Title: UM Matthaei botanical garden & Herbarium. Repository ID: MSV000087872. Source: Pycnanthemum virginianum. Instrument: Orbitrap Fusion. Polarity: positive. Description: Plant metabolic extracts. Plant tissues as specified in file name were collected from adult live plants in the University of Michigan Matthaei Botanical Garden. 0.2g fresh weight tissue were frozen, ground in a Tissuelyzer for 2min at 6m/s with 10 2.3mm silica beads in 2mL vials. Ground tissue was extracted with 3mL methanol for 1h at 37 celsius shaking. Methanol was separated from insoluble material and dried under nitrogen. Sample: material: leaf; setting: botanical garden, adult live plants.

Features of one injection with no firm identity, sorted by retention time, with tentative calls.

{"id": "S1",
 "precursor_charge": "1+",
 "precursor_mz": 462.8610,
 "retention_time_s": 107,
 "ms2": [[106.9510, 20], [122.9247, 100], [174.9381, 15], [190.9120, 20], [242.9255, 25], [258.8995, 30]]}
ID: Reads as inorganic or metal-containing ion. Estimated probability 0.80.

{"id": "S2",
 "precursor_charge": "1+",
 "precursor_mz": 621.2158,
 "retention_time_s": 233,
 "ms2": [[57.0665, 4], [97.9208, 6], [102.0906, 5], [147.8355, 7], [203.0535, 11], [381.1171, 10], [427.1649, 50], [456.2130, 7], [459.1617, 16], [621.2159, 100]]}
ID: Composition C28H38NaO14+; not identified further. A better scan would help confirm this.

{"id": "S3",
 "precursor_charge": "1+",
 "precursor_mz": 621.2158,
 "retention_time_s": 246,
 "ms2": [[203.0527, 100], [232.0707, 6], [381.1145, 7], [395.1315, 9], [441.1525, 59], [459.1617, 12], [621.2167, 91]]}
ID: Precursor loses C6H12O6 to 441.1525. Tentatively COc1cc(C(OC2OC(CO)C(O)C(O)C2O)C(CO)Oc2c(OC)cc(C=CCO)cc2OC)cc(OC)c1O or a related isomer (C28H38O14, [M+Na]+). Estimated probability 0.52.
Structure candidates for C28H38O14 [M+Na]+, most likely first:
- COc1cc(C(OC2OC(CO)C(O)C(O)C2O)C(CO)Oc2c(OC)cc(C=CCO)cc2OC)cc(OC)c1O 0.36
- COc1cc(C(O)C(COC2OC(CO)C(O)C(O)C2O)Oc2c(OC)cc(CC=CO)cc2OC)cc(OC)c1O 0.04
- none of these 0.60

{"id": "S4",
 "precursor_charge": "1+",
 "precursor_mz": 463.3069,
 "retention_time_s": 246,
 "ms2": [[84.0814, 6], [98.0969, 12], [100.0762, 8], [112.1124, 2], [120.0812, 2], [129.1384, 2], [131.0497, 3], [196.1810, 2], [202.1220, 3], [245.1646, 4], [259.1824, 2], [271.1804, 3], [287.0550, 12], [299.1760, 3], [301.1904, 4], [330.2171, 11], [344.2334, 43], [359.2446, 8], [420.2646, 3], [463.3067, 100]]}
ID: Tentatively O=C1CC(c2ccccc2)NCCCNCCCCN(C(=O)C=Cc2ccccc2)CCCN1 or a related isomer (C28H38N4O2, [M+H]+). Estimated probability 0.52.
Structure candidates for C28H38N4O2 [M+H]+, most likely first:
- O=C1CC(c2ccccc2)NCCCNCCCCN(C(=O)C=Cc2ccccc2)CCCN1 0.35
- none of these 0.65

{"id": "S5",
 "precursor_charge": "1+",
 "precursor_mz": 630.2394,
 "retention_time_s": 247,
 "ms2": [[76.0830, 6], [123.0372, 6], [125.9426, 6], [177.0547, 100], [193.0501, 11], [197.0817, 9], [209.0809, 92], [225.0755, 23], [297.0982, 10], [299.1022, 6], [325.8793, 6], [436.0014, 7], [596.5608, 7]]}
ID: Peaks explained: 297.0982 C14H17O7+, 225.0755 C11H13O5+, 209.0809 C11H13O4+, 197.0817 C10H13O4+, 193.0501 C10H9O4+, 177.0547 C10H9O3+. C28H40NO15+; most likely C28H36O15 as [M+NH4]+. No structure assigned. Estimated probability 0.89.
Structure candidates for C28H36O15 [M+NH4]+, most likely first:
- COc1cc(C2OCC3(O)C(c4cc(OC)c(OC5OC(CO)C(O)C(O)C5O)c(OC)c4)OCC23O)cc(OC)c1O 0.10
- none of these 0.90

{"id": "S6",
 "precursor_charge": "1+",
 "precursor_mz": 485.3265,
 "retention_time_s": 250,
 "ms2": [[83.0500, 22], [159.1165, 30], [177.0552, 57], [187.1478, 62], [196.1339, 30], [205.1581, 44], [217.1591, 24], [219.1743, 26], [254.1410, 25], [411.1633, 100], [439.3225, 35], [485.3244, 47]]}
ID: Precursor loses CH2O2 to 439.3225. Tentative composition C30H45O5+. Estimated probability 0.88.

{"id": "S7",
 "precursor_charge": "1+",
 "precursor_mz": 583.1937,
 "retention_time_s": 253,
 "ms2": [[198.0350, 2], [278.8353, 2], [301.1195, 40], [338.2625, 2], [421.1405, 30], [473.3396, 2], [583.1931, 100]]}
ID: Precursor loses C6H10O5 to 421.1405. Tentative composition C27H33O14+. The selected precursor is its M+2 isotope peak.

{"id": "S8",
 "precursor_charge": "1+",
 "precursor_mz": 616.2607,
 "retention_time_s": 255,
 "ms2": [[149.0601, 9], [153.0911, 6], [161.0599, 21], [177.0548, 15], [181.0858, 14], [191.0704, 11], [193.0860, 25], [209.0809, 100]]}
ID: Tentatively COc1cc(C=CCO)cc(OC)c1OC(CO)C(O)c1cc(OC)c(OC2OC(CO)C(O)C(O)C2O)c(OC)c1 or a related isomer (C28H38O14, [M+NH4]+). Likely class: Lignan glycosides. Estimated probability 0.52.
Structure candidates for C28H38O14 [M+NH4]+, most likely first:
- COc1cc(C=CCO)cc(OC)c1OC(CO)C(O)c1cc(OC)c(OC2OC(CO)C(O)C(O)C2O)c(OC)c1 0.11
- COc1cc(C(O)C(COC2OC(CO)C(O)C(O)C2O)Oc2c(OC)cc(C=CCO)cc2OC)cc(OC)c1O 0.09
- COc1cc(C(O)C(CO)Oc2c(OC)cc(C=CCOC3OC(CO)C(O)C(O)C3O)cc2OC)cc(OC)c1O 0.04
- COc1cc(C(O)C(COC2C(O)OC(CO)C(O)C2O)Oc2c(OC)cc(C=CCO)cc2OC)cc(OC)c1O 0.03
- none of these 0.73

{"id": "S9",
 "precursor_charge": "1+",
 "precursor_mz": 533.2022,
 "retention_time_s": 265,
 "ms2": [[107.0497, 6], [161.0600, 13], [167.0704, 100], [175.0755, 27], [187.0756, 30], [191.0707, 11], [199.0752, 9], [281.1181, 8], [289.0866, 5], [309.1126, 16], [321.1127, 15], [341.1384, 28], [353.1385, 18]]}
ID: Precursor loses C6H12O6 to 353.1385. Fragments: 341.1384 C20H21O5+, 187.0756 C12H11O2+, 167.0704 C9H11O3+. Tentatively COc1cc(C2Oc3c(OC)cc(C=CCO)cc3C2COC2OC(CO)C(O)C(O)C2O)cc(OC)c1O or a related isomer (C27H34O12, [M+H-H2O]+). Likely class: 2-arylbenzofuran flavonoids. Estimated probability 0.51.

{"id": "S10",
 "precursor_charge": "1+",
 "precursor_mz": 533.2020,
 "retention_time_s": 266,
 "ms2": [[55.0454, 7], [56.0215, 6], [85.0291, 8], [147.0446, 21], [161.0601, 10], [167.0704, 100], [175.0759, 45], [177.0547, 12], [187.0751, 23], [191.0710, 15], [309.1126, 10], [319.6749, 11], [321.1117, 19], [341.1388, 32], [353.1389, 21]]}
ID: Precursor loses C6H12O6 to 353.1389. Tentatively COc1cc(C2Oc3c(OC)cc(C=CCO)cc3C2COC2OC(CO)C(O)C(O)C2O)cc(OC)c1O or a related isomer (C27H34O12, [M+H-H2O]+). Likely class: 2-arylbenzofuran flavonoids. Estimated probability 0.51.

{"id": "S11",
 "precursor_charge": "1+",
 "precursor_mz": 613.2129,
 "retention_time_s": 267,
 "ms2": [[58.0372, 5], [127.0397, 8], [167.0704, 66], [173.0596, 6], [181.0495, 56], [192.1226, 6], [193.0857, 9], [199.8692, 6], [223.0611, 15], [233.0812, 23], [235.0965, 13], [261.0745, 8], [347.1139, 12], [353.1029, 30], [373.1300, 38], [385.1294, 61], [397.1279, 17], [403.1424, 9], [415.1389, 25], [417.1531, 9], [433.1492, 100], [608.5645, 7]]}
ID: Precursor loses C6H12O6 to 433.1492. C28H37O15+; most likely C28H36O15 as [M+H]+. No structure assigned. Likely class: Lignan glycosides. Estimated probability 0.87.

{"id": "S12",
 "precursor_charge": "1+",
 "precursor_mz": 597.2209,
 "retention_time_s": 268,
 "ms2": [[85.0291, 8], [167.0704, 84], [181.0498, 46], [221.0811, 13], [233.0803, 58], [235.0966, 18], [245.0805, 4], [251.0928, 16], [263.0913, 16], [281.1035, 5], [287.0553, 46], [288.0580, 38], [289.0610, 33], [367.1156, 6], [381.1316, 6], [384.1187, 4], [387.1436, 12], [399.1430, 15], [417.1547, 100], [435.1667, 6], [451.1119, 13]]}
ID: Tentatively COc1cc(C(=O)C2COC(c3cc(OC)c(OC4OC(CO)C(O)C(O)C4O)c(OC)c3)C2CO)cc(OC)c1O or a related isomer (C28H36O14, [M+H]+). Likely class: Lignan glycosides. Estimated probability 0.51.

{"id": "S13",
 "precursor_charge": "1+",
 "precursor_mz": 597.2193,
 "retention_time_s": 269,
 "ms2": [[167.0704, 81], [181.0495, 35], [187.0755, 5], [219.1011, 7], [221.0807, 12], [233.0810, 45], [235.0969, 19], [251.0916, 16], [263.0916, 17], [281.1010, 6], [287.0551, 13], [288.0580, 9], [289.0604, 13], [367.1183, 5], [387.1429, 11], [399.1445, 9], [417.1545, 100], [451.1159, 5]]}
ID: Tentatively COc1cc(C(=O)C2COC(c3cc(OC)c(OC4OC(CO)C(O)C(O)C4O)c(OC)c3)C2CO)cc(OC)c1O or a related isomer (C28H36O14, [M+H]+). Likely class: Lignan glycosides. Estimated probability 0.51.

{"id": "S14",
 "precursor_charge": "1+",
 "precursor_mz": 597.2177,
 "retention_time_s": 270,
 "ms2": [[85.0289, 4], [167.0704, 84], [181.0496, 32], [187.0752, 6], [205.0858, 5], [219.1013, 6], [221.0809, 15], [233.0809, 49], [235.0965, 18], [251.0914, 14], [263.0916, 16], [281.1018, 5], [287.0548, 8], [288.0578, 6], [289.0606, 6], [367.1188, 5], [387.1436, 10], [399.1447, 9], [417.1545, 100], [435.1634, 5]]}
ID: Precursor loses C6H12O6 to 417.1545. Fragment formulas: 417.1545 C22H25O8+, 263.0916 C14H15O5+, 235.0965 C13H15O4+, 233.0809 C13H13O4+, 181.0496 C9H9O4+, 167.0704 C9H11O3+. Tentatively COc1cc(C(=O)C2COC(c3cc(OC)c(OC4OC(CO)C(O)C(O)C4O)c(OC)c3)C2CO)cc(OC)c1O or a related isomer (C28H36O14, [M+H]+). Likely class: Lignan glycosides. Estimated probability 0.51.

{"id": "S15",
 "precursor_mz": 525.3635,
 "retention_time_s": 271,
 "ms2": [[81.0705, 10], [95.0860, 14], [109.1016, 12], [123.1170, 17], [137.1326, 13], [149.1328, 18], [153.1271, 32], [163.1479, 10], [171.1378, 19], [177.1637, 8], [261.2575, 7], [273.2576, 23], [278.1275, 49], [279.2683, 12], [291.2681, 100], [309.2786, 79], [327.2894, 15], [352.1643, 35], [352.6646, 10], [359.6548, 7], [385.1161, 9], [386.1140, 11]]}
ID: Fragments with one fitting formula: 163.1479 C12H19+, 149.1328 C11H17+, 137.1326 C10H17+, 123.1170 C9H15+, 109.1016 C8H13+, 95.0860 C7H11+, 81.0705 C6H9+.
